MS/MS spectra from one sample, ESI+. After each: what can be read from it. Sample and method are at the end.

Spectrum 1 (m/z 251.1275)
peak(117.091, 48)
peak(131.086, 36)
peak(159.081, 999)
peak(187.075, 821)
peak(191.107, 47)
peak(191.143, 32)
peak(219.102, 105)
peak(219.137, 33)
Unassigned. Elutes at 553 s.

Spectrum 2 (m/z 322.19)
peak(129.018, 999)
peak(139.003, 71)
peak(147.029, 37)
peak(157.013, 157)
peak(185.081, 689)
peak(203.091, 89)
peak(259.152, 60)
No annotation. Elutes at 522 s.

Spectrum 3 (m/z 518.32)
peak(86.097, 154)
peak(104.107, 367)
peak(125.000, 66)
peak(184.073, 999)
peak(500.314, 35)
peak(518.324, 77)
Fragments with one fitting formula: 104.107 C5H14NO+, 86.097 C5H12N+. Possible markers: 104.107 (choline). Elutes at 586 s.

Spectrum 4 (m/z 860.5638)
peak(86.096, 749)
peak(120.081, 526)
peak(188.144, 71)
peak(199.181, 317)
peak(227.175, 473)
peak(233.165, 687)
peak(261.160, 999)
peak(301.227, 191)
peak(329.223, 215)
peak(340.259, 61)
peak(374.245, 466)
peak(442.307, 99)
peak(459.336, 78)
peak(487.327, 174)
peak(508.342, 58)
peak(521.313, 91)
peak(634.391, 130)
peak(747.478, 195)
Fragments with one fitting formula: 120.081 C8H10N+, 86.096 C5H12N+. Possible markers: 120.081 (phenylalanine immonium). Elutes at 639 s.

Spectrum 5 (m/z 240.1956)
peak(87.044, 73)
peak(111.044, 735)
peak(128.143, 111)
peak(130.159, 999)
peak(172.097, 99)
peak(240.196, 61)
Fragments with one fitting formula: 130.159 C8H20N+, 128.143 C8H18N+, 111.044 C6H7O2+. Elutes at 526 s.

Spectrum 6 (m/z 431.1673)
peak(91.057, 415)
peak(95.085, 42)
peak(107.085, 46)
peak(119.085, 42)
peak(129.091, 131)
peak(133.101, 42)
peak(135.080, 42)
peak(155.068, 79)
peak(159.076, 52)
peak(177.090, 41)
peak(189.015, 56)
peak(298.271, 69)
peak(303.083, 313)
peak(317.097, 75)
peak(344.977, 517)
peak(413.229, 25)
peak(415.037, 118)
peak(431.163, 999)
Fragments with one fitting formula: 159.076 C6H11N2O3+, 129.091 C7H13O2+, 107.085 C8H11+. Elutes at 579 s.

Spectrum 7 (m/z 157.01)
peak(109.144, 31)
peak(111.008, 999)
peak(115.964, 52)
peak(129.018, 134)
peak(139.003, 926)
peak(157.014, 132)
No annotation. Elutes at 648 s.

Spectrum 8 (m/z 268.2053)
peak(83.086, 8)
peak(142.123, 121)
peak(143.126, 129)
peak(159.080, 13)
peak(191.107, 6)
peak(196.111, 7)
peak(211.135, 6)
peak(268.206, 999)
Fragments with one fitting formula: 83.086 C6H11+. Elutes at 537 s.

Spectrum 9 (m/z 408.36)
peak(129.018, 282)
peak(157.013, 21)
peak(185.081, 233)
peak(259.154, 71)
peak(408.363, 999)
Fragments with one fitting formula: 157.013 C6H5O5+, 129.018 C5H5O4+. Elutes at 635 s.

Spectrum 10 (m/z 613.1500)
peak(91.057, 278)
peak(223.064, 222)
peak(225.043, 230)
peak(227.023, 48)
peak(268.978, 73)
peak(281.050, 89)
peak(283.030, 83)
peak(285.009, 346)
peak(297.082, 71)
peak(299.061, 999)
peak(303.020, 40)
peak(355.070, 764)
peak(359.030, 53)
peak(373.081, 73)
Likely siloxane background ion. (p = 0.95). Elutes at 660 s.

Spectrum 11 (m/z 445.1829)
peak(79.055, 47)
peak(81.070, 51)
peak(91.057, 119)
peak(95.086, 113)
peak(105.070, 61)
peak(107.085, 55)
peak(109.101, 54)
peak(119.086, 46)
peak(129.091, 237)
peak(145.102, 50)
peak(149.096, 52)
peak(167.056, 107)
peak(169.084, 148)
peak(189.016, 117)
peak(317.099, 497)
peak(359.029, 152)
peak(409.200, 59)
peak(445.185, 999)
Fragments with one fitting formula: 129.091 C7H13O2+, 105.070 C8H9+, 95.086 C7H11+. Elutes at 617 s.

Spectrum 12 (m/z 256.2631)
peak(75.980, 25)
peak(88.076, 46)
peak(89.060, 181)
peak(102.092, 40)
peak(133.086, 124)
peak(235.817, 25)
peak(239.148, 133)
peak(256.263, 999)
Fragments with one fitting formula: 102.092 C5H12NO+, 88.076 C4H10NO+. Elutes at 672 s.

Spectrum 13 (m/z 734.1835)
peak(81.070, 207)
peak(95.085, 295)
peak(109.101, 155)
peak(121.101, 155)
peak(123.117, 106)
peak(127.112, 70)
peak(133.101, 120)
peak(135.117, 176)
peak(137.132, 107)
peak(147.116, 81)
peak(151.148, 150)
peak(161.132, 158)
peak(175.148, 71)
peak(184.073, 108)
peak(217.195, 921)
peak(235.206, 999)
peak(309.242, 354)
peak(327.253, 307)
Fragments with one fitting formula: 135.117 C10H15+, 95.085 C7H11+, 81.070 C6H9+. Elutes at 629 s.

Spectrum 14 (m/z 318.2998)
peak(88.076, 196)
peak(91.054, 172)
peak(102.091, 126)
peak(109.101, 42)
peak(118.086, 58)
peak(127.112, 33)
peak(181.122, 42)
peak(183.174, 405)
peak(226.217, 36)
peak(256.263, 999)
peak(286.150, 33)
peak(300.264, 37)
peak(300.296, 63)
Fragments with one fitting formula: 102.091 C5H12NO+, 91.054 C7H7+, 88.076 C4H10NO+. Possible markers: 91.054 (benzyl or tropylium). Elutes at 525 s.

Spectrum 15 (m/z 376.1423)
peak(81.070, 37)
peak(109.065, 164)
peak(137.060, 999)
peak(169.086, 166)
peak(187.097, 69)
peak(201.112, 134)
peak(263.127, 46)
Fragments with one fitting formula: 109.065 C7H9O+. Elutes at 571 s.

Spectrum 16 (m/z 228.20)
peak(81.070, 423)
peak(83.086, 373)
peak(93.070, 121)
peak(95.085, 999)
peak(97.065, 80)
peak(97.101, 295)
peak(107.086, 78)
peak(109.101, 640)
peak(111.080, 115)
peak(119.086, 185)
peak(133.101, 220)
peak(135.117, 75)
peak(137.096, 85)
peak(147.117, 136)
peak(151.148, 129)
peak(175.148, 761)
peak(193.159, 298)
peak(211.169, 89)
Not annotated. Elutes at 565 s.

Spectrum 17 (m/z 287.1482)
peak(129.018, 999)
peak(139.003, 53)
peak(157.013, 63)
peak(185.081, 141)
Fragments with one fitting formula: 157.013 C6H5O5+, 129.018 C5H5O4+. Elutes at 517 s.

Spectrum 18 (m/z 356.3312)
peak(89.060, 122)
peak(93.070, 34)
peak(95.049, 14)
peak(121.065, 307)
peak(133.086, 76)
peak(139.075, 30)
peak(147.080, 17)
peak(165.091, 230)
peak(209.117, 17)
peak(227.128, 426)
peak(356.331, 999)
Fragments with one fitting formula: 133.086 C6H13O3+, 121.065 C8H9O+, 89.060 C4H9O2+. Possible markers: 133.086 (polyethylene glycol unit), 89.060 (polyethylene glycol unit). Elutes at 625 s.

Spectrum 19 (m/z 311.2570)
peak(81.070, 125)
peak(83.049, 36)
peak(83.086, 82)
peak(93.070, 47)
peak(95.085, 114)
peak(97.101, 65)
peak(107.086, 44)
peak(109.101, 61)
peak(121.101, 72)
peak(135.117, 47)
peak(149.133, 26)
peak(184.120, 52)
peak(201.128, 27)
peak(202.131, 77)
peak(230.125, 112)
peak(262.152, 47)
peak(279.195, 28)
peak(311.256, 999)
Fragments with one fitting formula: 95.085 C7H11+, 83.086 C6H11+, 81.070 C6H9+. Elutes at 611 s.

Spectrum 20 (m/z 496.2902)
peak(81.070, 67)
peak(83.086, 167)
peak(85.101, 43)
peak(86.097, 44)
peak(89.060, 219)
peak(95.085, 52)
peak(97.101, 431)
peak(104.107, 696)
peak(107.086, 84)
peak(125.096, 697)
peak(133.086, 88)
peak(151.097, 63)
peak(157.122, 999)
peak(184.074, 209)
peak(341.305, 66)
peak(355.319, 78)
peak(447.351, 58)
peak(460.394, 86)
Fragments with one fitting formula: 157.122 C9H17O2+, 125.096 C8H13O+, 104.107 C5H14NO+. Possible markers: 104.107 (choline). Elutes at 647 s.

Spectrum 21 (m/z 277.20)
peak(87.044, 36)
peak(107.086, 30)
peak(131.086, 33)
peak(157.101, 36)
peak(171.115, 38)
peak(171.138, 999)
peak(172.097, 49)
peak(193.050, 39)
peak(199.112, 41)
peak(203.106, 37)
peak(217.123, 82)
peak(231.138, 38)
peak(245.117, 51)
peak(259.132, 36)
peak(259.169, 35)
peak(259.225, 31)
Fragments with one fitting formula: 171.138 C10H19O2+. Elutes at 522 s.

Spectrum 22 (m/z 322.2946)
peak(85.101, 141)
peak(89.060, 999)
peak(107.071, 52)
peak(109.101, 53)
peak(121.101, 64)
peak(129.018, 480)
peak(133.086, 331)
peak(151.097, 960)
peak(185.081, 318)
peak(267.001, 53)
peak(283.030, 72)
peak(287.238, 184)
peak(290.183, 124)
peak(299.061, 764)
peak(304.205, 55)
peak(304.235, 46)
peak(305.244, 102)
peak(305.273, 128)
Fragments with one fitting formula: 151.097 C6H15O4+, 89.060 C4H9O2+, 85.101 C6H13+. Possible markers: 89.060 (polyethylene glycol unit). Elutes at 641 s.

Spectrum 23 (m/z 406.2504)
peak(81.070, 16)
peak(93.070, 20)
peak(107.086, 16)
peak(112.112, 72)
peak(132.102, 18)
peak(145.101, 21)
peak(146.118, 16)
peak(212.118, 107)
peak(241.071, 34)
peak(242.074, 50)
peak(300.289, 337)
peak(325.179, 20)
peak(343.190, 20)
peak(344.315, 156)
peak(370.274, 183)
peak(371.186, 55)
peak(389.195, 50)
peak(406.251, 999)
Fragments with one fitting formula: 145.101 C11H13+, 112.112 C7H14N+, 93.070 C7H9+. Elutes at 531 s.

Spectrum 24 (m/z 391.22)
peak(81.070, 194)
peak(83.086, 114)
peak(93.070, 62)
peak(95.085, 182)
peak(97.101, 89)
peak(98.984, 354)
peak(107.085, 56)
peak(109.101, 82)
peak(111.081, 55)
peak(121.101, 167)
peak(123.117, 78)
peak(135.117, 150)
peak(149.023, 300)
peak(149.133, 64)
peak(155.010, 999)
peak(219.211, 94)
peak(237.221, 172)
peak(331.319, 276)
Fragments with one fitting formula: 121.101 C9H13+, 95.085 C7H11+, 81.070 C6H9+. Elutes at 623 s.

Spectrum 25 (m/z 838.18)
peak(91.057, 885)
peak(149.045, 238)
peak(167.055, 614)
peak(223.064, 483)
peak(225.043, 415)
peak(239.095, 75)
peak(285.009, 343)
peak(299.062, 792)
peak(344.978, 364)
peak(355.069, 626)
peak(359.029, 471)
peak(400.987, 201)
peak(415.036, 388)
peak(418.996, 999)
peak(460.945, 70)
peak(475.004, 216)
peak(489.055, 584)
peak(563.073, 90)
Likely siloxane background ion. (p = 0.95). Elutes at 698 s.

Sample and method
Source given for the study: environmental samples
Mass spectrometer: Q Exactive
Preparation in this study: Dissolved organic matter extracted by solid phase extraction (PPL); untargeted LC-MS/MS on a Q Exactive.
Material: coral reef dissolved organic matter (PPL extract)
Setting: coral reef incubation experiment
Extract: solid phase extraction PPL
Dataset: Coral reef DOM - REACTOME Hawaii 2017
